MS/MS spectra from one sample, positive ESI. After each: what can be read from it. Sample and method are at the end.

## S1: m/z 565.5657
281.2998:14,
282.2799:100 C18H36NO+,
283.2784:14,
299.3200:8,
309.3229:7,
310.3080:82 C20H40NO+,
311.3159:20,
327.3341:18 C20H43N2O+,
328.3398:7,
562.5450:10
Call: [M+H]+ of C36H72N2O2; probably N-[2-(hexadecanoylamino)ethyl]octadecanamide, CCCCCCCCCCCCCCCCCC(=O)NCCNC(=O)CCCCCCCCCCCCCCC or a near isomer. (p = 0.71). Elutes at 688 s.
Candidates for C36H72N2O2 [M+H]+, with the chance of each: N-[2-(hexadecanoylamino)ethyl]octadecanamide, CCCCCCCCCCCCCCCCCC(=O)NCCNC(=O)CCCCCCCCCCCCCCC: 71% | not listed: 29%

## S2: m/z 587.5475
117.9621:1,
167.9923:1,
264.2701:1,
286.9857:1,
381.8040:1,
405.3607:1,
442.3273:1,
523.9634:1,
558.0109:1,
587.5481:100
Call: Best ion formula, uncertain: C36H72N2NaO2+. This ion alone may not settle the call. Elutes at 687 s.

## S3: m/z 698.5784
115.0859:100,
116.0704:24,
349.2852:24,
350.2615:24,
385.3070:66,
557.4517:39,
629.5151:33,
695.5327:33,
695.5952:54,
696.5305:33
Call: By mass alone: 116.0704 C5H10NO2+, 115.0859 C5H11N2O+. Elutes at 660 s.

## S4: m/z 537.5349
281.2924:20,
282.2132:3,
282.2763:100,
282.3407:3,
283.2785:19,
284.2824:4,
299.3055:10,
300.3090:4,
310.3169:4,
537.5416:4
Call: Tentative formulas, best first: C34H69N2O2+ (score 0.40, explains 42%). Elutes at 628 s.

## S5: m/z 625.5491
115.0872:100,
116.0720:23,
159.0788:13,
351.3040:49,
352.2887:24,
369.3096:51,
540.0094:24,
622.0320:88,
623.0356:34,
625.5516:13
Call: [M+H]+ of C37H72N2O5; a weak lead is CCCCCCCCCCCCCCCC(=O)OC(CCCCCCCCCCCCC)CC(=O)NC(CCCN)C(=O)O or something close to it. Elutes at 674 s.

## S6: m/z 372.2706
148.0223:5 C8H6NS+,
149.0285:6,
150.0348:3,
162.0356:13 C9H8NS+,
163.0389:2,
176.0542:2,
204.0844:3 C12H14NS+,
246.1322:2 C15H20NS+,
316.2086:2 C20H30NS+ loss of C4H8,
372.2717:100 C24H38NS+ (precursor)
Call: [M+H]+ of C24H37NS; probably 2-[(Z)-heptadec-8-enyl]-1,3-benzothiazole, CCCCCCCCC=CCCCCCCCc1nc2ccccc2s1 or a near isomer. Class: Benzothiazoles. (p = 0.74). Elutes at 563 s.
Candidates for C24H37NS [M+H]+, with the chance of each: 2-[(Z)-heptadec-8-enyl]-1,3-benzothiazole, CCCCCCCCC=CCCCCCCCc1nc2ccccc2s1: 74% | not listed: 26%

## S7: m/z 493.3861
223.1297:8 C11H20NaO3+,
224.1284:4,
269.1344:25 C12H22NaO5+,
270.1462:4,
318.7916:11,
363.7906:7,
381.2619:100 C20H38NaO5+,
382.2650:40,
383.2667:4,
493.3853:100 C28H54NaO5+ (precursor)
Call: Likely formula C28H54O5 ([M+Na]+, ion C28H54NaO5+). A better scan would help confirm this. (p = 0.78). Elutes at 573 s.
Candidates for C28H54O5 [M+Na]+, with the chance of each: 2-ethylhexyl 6-[6-(2-ethylhexoxy)-6-oxohexoxy]hexanoate, CCCCC(CC)COC(=O)CCCCCOCCCCCC(=O)OCC(CC)CCCC: 17% | not listed: 83%

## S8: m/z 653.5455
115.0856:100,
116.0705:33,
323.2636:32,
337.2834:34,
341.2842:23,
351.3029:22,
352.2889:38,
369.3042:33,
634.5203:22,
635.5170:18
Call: By mass alone: 116.0705 C5H10NO2+, 115.0856 C5H11N2O+. Elutes at 578 s.

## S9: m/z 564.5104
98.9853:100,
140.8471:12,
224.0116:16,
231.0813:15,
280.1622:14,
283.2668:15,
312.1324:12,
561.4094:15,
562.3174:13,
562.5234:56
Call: Best ion formula, uncertain: C32H71NO4P+. Elutes at 613 s.

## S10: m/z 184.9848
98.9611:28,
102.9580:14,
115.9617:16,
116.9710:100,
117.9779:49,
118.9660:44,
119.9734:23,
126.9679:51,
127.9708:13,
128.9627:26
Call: Reads as inorganic or metal-containing ion. (p = 0.80). Elutes at 694 s.

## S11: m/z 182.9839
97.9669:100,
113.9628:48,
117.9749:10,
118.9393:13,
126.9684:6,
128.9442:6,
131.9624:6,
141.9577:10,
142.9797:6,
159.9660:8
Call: Reads as inorganic or metal-containing ion. A better scan would help confirm this. (p = 0.78). Elutes at 773 s.

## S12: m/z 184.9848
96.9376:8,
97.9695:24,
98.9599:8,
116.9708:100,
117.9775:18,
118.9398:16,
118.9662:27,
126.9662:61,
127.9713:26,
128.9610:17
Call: Reads as inorganic or metal-containing ion. A better scan would help confirm this. (p = 0.78). Elutes at 745 s.

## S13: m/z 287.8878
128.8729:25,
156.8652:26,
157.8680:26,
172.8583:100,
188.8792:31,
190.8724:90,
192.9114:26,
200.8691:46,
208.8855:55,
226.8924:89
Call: Reads as inorganic or metal-containing ion. (p = 0.80). Elutes at 753 s.

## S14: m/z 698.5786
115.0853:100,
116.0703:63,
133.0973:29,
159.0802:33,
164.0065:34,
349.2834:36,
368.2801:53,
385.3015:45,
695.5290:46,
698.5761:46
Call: By mass alone: 116.0703 C5H10NO2+, 115.0853 C5H11N2O+. Elutes at 705 s.

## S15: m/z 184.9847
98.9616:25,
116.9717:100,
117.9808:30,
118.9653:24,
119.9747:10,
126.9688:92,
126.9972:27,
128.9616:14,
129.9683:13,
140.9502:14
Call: Reads as inorganic or metal-containing ion. (p = 0.80). Elutes at 653 s.

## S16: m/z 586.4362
306.1221:9 C18H16N3O2+,
362.1883:15 C22H24N3O2+,
418.2467:19 C26H32N3O2+,
419.2561:24,
474.3132:100 C30H40N3O2+,
475.3232:21,
476.3073:7,
530.3771:31 C34H48N3O2+ loss of C4H8,
531.3748:12,
558.0154:8
Call: Best ion formula, uncertain: C38H56N3O2+. (p = 0.54). Elutes at 588 s.

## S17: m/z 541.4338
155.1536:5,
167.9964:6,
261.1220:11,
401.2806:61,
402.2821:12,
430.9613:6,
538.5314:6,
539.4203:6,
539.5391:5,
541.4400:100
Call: By mass alone: 155.1536 C9H19N2+. Elutes at 611 s.

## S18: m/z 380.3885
102.0901:2,
165.9776:4,
166.9864:2,
199.9666:9,
256.2624:17 C16H34NO+,
257.2683:2,
298.3089:100 C19H40NO+ loss of C6H10,
299.3146:20,
300.3164:3,
380.3875:25 C25H50NO+ (precursor)
Call: Likely formula C25H49NO ([M+H]+, ion C25H50NO+). (p = 0.72). Elutes at 544 s.

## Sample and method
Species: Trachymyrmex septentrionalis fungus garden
Instrument: maXis
Preparation in this study: Fungus garden extracted with DCM:MeOH 2:1; UPLC on Kinetex 1.7 um C18 column (50x2.1 mm) with maXis Q-TOF (Bruker) ESI MS/MS.
Method: C18 UHPLC, maXis Q-TOF ESI
Material: fungus garden
Extract: DCM:MeOH 2:1
Data set: 20180213 NSF FGA metadata MassIVE
Tags: Fungus-growing Ants, Trachymyrmex septentrionalis
